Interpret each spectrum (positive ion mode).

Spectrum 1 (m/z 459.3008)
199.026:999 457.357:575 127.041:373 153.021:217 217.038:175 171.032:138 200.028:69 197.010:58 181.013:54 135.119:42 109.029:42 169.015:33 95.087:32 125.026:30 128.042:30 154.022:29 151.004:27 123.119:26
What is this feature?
C24H43O8+; most likely C24H42O8 as [M+H]+. No structure assigned. A better scan would help confirm this. Retention 8.3 min.
Peak assignments: 199.026: C8H7O6+ | 197.010: C8H5O6+ | 181.013: C8H5O5+ | 135.119: C10H15+ | 127.041: C6H7O3+ | 109.029: C6H5O2+
Candidates for C24H42O8 [M+H]+, with the chance of each: tetrabutyl butane-1,2,3,4-tetracarboxylate, CCCCOC(=O)CC(C(=O)OCCCC)C(CC(=O)OCCCC)C(=O)OCCCC (0.30) | tetrakis(2-methylpropyl) butane-1,2,3,4-tetracarboxylate, CC(C)COC(=O)CC(C(=O)OCC(C)C)C(CC(=O)OCC(C)C)C(=O)OCC(C)C (0.10) | tetrabutan-2-yl butane-1,2,3,4-tetracarboxylate, CCC(C)OC(=O)CC(C(=O)OC(C)CC)C(CC(=O)OC(C)CC)C(=O)OC(C)CC (0.04) | tetratert-butyl butane-1,2,3,4-tetracarboxylate, CC(C)(C)OC(=O)CC(C(=O)OC(C)(C)C)C(CC(=O)OC(C)(C)C)C(=O)OC(C)(C)C (0.03) | something else (0.53)

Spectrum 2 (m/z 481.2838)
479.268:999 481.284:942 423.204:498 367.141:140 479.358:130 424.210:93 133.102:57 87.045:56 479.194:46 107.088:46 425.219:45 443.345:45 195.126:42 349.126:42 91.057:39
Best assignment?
C32H37N2O2+; most likely C32H36N2O2 as [M+H]+. No structure assigned. Retention 8.3 min.

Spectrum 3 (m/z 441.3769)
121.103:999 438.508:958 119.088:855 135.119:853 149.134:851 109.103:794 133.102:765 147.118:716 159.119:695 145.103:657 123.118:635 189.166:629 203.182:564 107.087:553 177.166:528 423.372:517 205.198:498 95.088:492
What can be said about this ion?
Tentative composition C30H49O2+. A better scan would help confirm this. Retention 8.3 min.
Peak assignments: 205.198: C15H25+ | 203.182: C15H23+ | 189.166: C14H21+ | 177.166: C13H21+ | 159.119: C12H15+ | 149.134: C11H17+ | 147.118: C11H15+ | 145.103: C11H13+ | 135.119: C10H15+ | 133.102: C10H13+ | 123.118: C9H15+ | 121.103: C9H13+ | 119.088: C9H11+ | 109.103: C8H13+ | 107.087: C8H11+ | 95.088: C7H11+

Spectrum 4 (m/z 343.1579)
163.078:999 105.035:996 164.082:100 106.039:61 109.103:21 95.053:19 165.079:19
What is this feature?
Tentatively Di(propylene glycol) dibenzoate, CC(COCC(C)OC(=O)c1ccccc1)OC(=O)c1ccccc1 (C20H22O5, [M+H]+). Retention 8.3 min.
Peak assignments: 163.078: C10H11O2+ | 105.035: C7H5O+
Candidates for C20H22O5 [M+H]+, with the chance of each: Di(propylene glycol) dibenzoate, CC(COCC(C)OC(=O)c1ccccc1)OC(=O)c1ccccc1 (0.61) | 2-(2-benzoyloxypropoxy)propyl benzoate, CC(COC(=O)c1ccccc1)OCC(C)OC(=O)c1ccccc1 (0.11) | 3-(3-benzoyloxypropoxy)propyl benzoate, O=C(OCCCOCCCOC(=O)c1ccccc1)c1ccccc1 (0.10) | 2-(1-benzoyloxypropan-2-yloxy)propyl benzoate, CC(COC(=O)c1ccccc1)OC(C)COC(=O)c1ccccc1 (0.09) | something else (0.09)

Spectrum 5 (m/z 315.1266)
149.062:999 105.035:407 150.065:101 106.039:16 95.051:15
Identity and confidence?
[M+H]+ of C18H18O5; probably Diethylene glycol dibenzoate, O=C(OCCOCCOC(=O)c1ccccc1)c1ccccc1 or a near isomer. Retention 8.4 min.
Peak assignments: 149.062: C9H9O2+ | 105.035: C7H5O+
Candidates for C18H18O5 [M+H]+, with the chance of each: Diethylene glycol dibenzoate, O=C(OCCOCCOC(=O)c1ccccc1)c1ccccc1 (0.45) | something else (0.55)

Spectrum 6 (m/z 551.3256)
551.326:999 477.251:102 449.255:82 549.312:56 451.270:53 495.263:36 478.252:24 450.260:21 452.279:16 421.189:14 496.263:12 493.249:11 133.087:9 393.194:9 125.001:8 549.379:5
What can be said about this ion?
Tentative composition C33H44FN2O4+. A better scan would help confirm this. Retention 8.4 min.
Peak assignments: 551.326: C33H44FN2O4+ (precursor) | 495.263: C29H36FN2O4+ (C4H8 lost) | 493.249: C29H34FN2O4+ (C4H10 lost) | 477.251: C30H34FO4+ (C3H10N2 lost) | 449.255: C29H34FO3+
Candidates for C33H43FN2O4 [M+H]+, with the chance of each: Cc1nc2c(cc(C3CCC(C)(C)CC3)n2C)c(-c2cc(F)c3c(c2C)CCCO3)c1C(OC(C)(C)C)C(=O)O (0.27) | something else (0.73)

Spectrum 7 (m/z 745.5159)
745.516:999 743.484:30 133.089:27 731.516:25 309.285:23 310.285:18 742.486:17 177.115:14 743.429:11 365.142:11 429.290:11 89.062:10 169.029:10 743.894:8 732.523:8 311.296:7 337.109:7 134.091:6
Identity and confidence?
Tentative composition C38H74NaO12+. Another ion of the same compound would help confirm this. Retention 8.5 min.

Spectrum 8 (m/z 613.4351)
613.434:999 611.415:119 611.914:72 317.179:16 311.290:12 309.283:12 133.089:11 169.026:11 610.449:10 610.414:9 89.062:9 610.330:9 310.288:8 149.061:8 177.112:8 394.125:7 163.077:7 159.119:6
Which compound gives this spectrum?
Tentative composition C32H62NaO9+. Another ion of the same compound would help confirm this. Retention 8.5 min.

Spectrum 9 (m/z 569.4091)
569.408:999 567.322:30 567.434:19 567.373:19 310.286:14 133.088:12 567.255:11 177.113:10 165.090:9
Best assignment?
Tentative composition C30H58NaO8+. Another ion of the same compound would help confirm this. Retention 8.6 min.

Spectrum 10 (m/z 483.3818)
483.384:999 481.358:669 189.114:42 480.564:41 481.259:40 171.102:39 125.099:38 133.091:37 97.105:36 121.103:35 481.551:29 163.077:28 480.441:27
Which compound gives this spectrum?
Tentative composition C30H52NaO3+. A better scan would help confirm this. Retention 8.6 min.

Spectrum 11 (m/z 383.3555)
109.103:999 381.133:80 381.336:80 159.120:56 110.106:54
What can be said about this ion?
C24H47O3+; most likely C24H46O3 as [M+H]+. No structure assigned. Retention 8.7 min.
Peak assignments: 159.120: C12H15+ | 109.103: C8H13+

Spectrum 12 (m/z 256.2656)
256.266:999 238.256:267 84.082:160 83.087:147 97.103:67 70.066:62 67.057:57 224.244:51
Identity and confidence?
Tentative composition C16H34NO+. A better scan would help confirm this. Retention 8.7 min.
Peak assignments: 256.266: C16H34NO+ (precursor) | 238.256: C16H32N+ (H2O lost) | 97.103: C7H13+ | 84.082: C5H10N+ | 83.087: C6H11+ | 70.066: C4H8N+

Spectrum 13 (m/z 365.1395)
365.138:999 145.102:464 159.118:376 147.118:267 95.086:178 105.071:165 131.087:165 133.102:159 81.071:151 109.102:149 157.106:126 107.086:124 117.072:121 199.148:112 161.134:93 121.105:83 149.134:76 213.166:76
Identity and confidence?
Tentative composition C22H21O5+. Retention 8.8 min.
Peak assignments: 365.138: C22H21O5+ (precursor) | 159.118: C12H15+ | 147.118: C11H15+ | 145.102: C11H13+ | 133.102: C10H13+ | 131.087: C10H11+ | 117.072: C9H9+ | 109.102: C8H13+ | 107.086: C8H11+ | 105.071: C8H9+ | 95.086: C7H11+ | 81.071: C6H9+

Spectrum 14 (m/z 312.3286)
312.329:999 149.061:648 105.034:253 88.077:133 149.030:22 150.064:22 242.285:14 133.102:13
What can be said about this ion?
Tentative composition C20H42NO+. A better scan would help confirm this. Retention 8.9 min.

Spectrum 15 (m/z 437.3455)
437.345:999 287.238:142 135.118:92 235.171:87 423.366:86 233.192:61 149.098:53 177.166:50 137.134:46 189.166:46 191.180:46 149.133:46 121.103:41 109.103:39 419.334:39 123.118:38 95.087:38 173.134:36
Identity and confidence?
Tentative composition C30H45O2+. A better scan would help confirm this. Retention 8.9 min.
Peak assignments: 437.345: C30H45O2+ (precursor) | 419.334: C30H43O+ (H2O lost) | 287.238: C20H31O+ | 235.171: C15H23O2+ | 233.192: C16H25O+ | 191.180: C14H23+ | 189.166: C14H21+ | 177.166: C13H21+ | 173.134: C13H17+ | 149.133: C11H17+ | 149.098: C10H13O+ | 137.134: C10H17+ | 135.118: C10H15+ | 123.118: C9H15+ | 121.103: C9H13+ | 109.103: C8H13+ | 95.087: C7H11+
Candidates for C30H44O2 [M+H]+, with the chance of each: CC1CCC2(C)CCC3(C)C(=CC(=O)C4C5(C)C=CC(=O)C(C)(C)C5CCC43C)C2C1C (in silico) (0.09) | CC1(C)CCC2(C)CCC3(C)C(=CC(=O)C4C5(C)C=CC(=O)C(C)(C)C5CCC43C)C2C1 (in silico) (0.08) | something else (0.83)

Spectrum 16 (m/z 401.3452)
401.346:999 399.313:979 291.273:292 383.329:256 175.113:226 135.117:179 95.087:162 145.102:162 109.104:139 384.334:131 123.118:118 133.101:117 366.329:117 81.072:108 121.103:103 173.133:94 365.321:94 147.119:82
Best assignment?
The ion is C27H45O2+. Likely class: Steroids and steroid derivatives. A better scan would help confirm this. Retention 9.0 min.
Peak assignments: 401.346: C27H45O2+ (precursor) | 383.329: C27H43O+ (H2O lost) | 365.321: C27H41+ (2 H2O lost) | 291.273: C20H35O+ | 175.113: C12H15O+ | 173.133: C13H17+ | 147.119: C11H15+ | 145.102: C11H13+ | 135.117: C10H15+ | 133.101: C10H13+ | 123.118: C9H15+ | 121.103: C9H13+ | 95.087: C7H11+ | 81.072: C6H9+

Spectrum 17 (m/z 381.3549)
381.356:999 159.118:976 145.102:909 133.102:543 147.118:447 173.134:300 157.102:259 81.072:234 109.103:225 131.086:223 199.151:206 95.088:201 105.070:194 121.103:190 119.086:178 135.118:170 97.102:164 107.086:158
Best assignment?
C28H45+; most likely C28H48O2 as [M+H-2H2O]+. No structure assigned. Retention 9.0 min.
Peak assignments: 381.356: C28H45+ (precursor) | 199.151: C15H19+ | 173.134: C13H17+ | 159.118: C12H15+ | 157.102: C12H13+ | 147.118: C11H15+ | 145.102: C11H13+ | 135.118: C10H15+ | 133.102: C10H13+ | 131.086: C10H11+ | 121.103: C9H13+ | 119.086: C9H11+ | 109.103: C8H13+ | 107.086: C8H11+ | 105.070: C8H9+ | 97.102: C7H13+ | 81.072: C6H9+

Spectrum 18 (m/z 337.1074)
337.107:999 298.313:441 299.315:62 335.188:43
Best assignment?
Tentative composition C18H18NaO5+. A better scan would help confirm this. Retention 9.1 min.

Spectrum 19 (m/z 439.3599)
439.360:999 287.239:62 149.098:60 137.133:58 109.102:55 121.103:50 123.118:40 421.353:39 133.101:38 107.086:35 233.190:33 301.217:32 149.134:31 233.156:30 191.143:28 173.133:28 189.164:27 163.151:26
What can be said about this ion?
Tentative composition C30H47O2+. Retention 9.1 min.
Peak assignments: 439.360: C30H47O2+ (precursor) | 421.353: C30H45O+ (H2O lost) | 301.217: C20H29O2+ | 287.239: C20H31O+ | 233.190: C16H25O+ | 233.156: C15H21O2+ | 191.143: C13H19O+ | 189.164: C14H21+ | 173.133: C13H17+ | 149.134: C11H17+ | 149.098: C10H13O+ | 137.133: C10H17+ | 133.101: C10H13+ | 123.118: C9H15+ | 121.103: C9H13+ | 109.102: C8H13+ | 107.086: C8H11+

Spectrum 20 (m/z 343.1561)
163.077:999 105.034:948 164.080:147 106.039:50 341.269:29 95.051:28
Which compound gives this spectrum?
Tentatively Di(propylene glycol) dibenzoate, CC(COCC(C)OC(=O)c1ccccc1)OC(=O)c1ccccc1 (C20H22O5, [M+H]+). Retention 9.1 min.
Peak assignments: 163.077: C10H11O2+ | 105.034: C7H5O+
Candidates for C20H22O5 [M+H]+, with the chance of each: Di(propylene glycol) dibenzoate, CC(COCC(C)OC(=O)c1ccccc1)OC(=O)c1ccccc1 (0.61) | 2-(2-benzoyloxypropoxy)propyl benzoate, CC(COC(=O)c1ccccc1)OCC(C)OC(=O)c1ccccc1 (0.11) | 3-(3-benzoyloxypropoxy)propyl benzoate, O=C(OCCCOCCCOC(=O)c1ccccc1)c1ccccc1 (0.10) | 2-(1-benzoyloxypropan-2-yloxy)propyl benzoate, CC(COC(=O)c1ccccc1)OC(C)COC(=O)c1ccccc1 (0.09) | something else (0.09)

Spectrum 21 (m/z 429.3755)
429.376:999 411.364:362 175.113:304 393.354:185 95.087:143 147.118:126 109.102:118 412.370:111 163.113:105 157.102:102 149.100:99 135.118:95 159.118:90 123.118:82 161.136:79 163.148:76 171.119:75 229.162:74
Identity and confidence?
C29H49O2+; most likely C29H48O2 as [M+H]+. No structure assigned. Likely class: Steroids and steroid derivatives. Retention 9.4 min.
Peak assignments: 429.376: C29H49O2+ (precursor) | 411.364: C29H47O+ (H2O lost) | 393.354: C29H45+ (2 H2O lost) | 229.162: C16H21O+ | 175.113: C12H15O+ | 171.119: C13H15+ | 163.148: C12H19+ | 163.113: C11H15O+ | 159.118: C12H15+ | 157.102: C12H13+ | 147.118: C11H15+ | 135.118: C10H15+ | 123.118: C9H15+ | 109.102: C8H13+ | 95.087: C7H11+
Candidates for C29H48O2 [M+H]+, with the chance of each: CCC(CCC(C)C1CCC2C3C(=O)C=C4CC(O)CCC4(C)C3CCC12C)C(C)C (0.14) | CCC(CCC(C)C1CCC2C3C(C=O)=C4CC(O)CCC4(C)C3CCC12C)C(C)C (0.06) | something else (0.80)

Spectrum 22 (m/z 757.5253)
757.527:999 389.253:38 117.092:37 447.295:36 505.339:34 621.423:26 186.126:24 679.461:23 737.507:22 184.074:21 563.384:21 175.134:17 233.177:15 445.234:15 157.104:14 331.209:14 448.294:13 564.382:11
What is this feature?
Tentative composition C42H75N2NaO6P+. Another ion of the same compound would help confirm this. Retention 9.4 min.
Peak assignments: 757.527: C42H75N2NaO6P+ (precursor) | 447.295: C20H45N2NaO5P+ | 186.126: C11H17NNa+ | 175.134: C9H19O3+ | 157.104: C12H13+ | 117.092: C6H13O2+

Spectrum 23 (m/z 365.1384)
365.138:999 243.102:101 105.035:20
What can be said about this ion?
Tentative composition C20H22NaO5+. Retention 9.4 min.
Peak assignments: 365.138: C20H22NaO5+ (precursor) | 105.035: C7H5O+
Candidates for C20H22O5 [M+Na]+, with the chance of each: Di(propylene glycol) dibenzoate, CC(COCC(C)OC(=O)c1ccccc1)OC(=O)c1ccccc1 (0.29) | 2-(2-benzoyloxypropoxy)propyl benzoate, CC(COC(=O)c1ccccc1)OCC(C)OC(=O)c1ccccc1 (0.09) | 3-(3-benzoyloxypropoxy)propyl benzoate, O=C(OCCCOCCCOC(=O)c1ccccc1)c1ccccc1 (0.06) | [2-(benzoyloxymethyl)-2-(hydroxymethyl)butyl] benzoate, CCC(CO)(COC(=O)c1ccccc1)COC(=O)c1ccccc1 (0.05) | something else (0.51)

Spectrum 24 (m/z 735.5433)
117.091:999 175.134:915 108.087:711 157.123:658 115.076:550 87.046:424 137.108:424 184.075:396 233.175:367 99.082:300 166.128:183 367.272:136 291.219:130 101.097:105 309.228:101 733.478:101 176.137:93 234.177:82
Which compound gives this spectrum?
Tentative composition C42H76N2O6P+. A better scan would help confirm this. Retention 9.4 min.
Peak assignments: 367.272: C17H40N2O4P+ | 175.134: C9H19O3+ | 157.123: C9H17O2+ | 117.091: C6H13O2+ | 115.076: C6H11O2+ | 101.097: C6H13O+ | 99.082: C6H11O+ | 87.046: C4H7O2+

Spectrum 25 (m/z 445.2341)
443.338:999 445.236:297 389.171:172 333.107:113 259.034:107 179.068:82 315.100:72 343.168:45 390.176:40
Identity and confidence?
Tentative composition C20H39NaO7P+. A better scan would help confirm this. Much of the strong signal is not assigned to this ion. Retention 9.5 min.

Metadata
Sample origin: Homo sapiens
Mass spectrometer: maXis
Preparation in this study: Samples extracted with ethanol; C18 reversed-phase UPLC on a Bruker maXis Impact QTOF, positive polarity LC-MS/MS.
Sample metadata: method: C18 RP-UPLC maXis Impact positive mode; material: feces; clinical group: healthy late preterm infant
